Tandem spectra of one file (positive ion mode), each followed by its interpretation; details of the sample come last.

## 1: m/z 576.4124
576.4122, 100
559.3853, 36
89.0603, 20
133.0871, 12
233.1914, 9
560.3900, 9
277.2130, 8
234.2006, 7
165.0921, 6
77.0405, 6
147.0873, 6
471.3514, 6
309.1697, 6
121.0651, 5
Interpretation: The ion is C30H58NO9+. Likely class: Benzene and substituted derivatives. A better scan would help confirm this. Retention time: 7.6 min.
Assigned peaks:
576.4122 = C30H58NO9+ precursor
559.3853 = C30H55O9+ loss of NH3
309.1697 = C17H25O5+
277.2130 = C18H29O2+
233.1914 = C16H25O+
121.0651 = C8H9O+
89.0603 = C4H9O2+

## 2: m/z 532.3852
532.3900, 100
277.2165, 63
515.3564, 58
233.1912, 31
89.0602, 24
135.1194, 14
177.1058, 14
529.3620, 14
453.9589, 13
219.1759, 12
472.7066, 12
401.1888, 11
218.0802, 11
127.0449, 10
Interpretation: Neutral losses: NH3 to 515.3564. Retention time: 7.6 min.

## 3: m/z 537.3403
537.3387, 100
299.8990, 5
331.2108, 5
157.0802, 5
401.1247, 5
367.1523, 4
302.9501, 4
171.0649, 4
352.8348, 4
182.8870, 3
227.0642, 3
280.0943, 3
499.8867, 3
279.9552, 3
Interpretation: The ion is C28H50NaO8+. Another ion of the same compound would help confirm this. Retention time: 7.6 min.

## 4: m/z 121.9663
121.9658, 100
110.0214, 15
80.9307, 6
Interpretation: Reads as inorganic or metal-containing ion. A better scan would help confirm this. Retention time: 7.8 min.

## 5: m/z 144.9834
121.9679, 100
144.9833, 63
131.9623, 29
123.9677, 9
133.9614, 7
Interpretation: Reads as inorganic or metal-containing ion. Retention time: 7.8 min.

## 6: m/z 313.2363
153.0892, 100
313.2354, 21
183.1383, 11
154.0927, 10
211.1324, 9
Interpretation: [M+Na]+ of C16H34O4; best candidate, uncertain: Luperox 101, CC(C)(C)OOC(C)(C)CCC(C)(C)OOC(C)(C)C. Another ion of the same compound would help confirm this. Retention time: 7.9 min.

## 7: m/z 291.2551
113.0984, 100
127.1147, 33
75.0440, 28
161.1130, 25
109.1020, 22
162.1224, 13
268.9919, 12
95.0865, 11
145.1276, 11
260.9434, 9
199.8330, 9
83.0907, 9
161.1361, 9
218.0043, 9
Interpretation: The ion is C16H35O4+. A better scan would help confirm this. Some main peaks are unassigned, so the spectrum may be mixed. Retention time: 7.9 min.

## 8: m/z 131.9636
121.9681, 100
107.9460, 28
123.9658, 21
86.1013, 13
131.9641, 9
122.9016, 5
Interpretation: Reads as inorganic or metal-containing ion. A better scan would help confirm this. Retention time: 8.0 min.

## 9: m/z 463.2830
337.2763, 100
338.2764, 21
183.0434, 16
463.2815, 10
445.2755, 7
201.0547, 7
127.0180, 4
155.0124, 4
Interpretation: The ion is C23H44O7P+. A better scan would help confirm this. Retention time: 8.0 min.

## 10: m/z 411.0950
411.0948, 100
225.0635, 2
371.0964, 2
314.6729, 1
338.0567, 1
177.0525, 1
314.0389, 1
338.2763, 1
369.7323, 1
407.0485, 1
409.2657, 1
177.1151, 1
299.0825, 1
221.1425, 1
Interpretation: Ion formula probably C22H16N2NaO5+. A better scan would help confirm this. Retention time: 8.0 min.

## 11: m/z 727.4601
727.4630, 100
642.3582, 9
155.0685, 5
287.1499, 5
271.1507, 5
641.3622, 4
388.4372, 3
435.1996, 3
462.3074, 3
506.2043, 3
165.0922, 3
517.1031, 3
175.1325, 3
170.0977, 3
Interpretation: Ion formula probably C39H67O12+. A better scan would help confirm this. Retention time: 8.1 min.

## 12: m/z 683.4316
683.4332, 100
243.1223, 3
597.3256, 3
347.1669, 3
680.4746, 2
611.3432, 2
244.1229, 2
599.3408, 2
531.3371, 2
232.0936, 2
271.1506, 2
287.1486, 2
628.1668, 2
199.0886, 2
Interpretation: Ion formula probably C35H64NaO11+. Another ion of the same compound would help confirm this. Retention time: 8.1 min.
Assigned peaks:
683.4332 = C35H64NaO11+ precursor
611.3432 = C30H52NaO11+ loss of C5H12
599.3408 = C29H52NaO11+ loss of C6H12
597.3256 = C29H50NaO11+ loss of C6H14
287.1486 = C14H23O6+
271.1506 = C12H24NaO5+
243.1223 = C12H19O5+

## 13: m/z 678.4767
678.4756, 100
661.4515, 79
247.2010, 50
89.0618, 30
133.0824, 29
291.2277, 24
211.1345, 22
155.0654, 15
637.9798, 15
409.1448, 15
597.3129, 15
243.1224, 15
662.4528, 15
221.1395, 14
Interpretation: The ion is C35H68NO11+. A better scan would help confirm this. Some main peaks are unassigned, so the spectrum may be mixed. Retention time: 8.1 min.

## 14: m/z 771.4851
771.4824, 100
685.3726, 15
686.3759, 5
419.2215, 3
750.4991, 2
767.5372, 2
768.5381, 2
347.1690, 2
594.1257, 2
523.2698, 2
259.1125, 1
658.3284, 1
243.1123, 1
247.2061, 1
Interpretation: Ion formula probably C39H72NaO13+. Another ion of the same compound would help confirm this. Retention time: 8.1 min.
Assigned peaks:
771.4824 = C39H72NaO13+ precursor
685.3726 = C33H58NaO13+ loss of C6H14
247.2061 = C17H27O+

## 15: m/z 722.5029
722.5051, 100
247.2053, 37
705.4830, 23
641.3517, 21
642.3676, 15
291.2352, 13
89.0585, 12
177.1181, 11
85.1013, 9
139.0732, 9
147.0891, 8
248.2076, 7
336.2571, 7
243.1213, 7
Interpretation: Ion formula probably C37H72NO12+. A better scan would help confirm this. Retention time: 8.1 min.

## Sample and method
Species: Citrus sinensis
Mass spectrometer: maXis 4G
Strain: Valencia orange
Extract: ethanol
Material: leaf
Title: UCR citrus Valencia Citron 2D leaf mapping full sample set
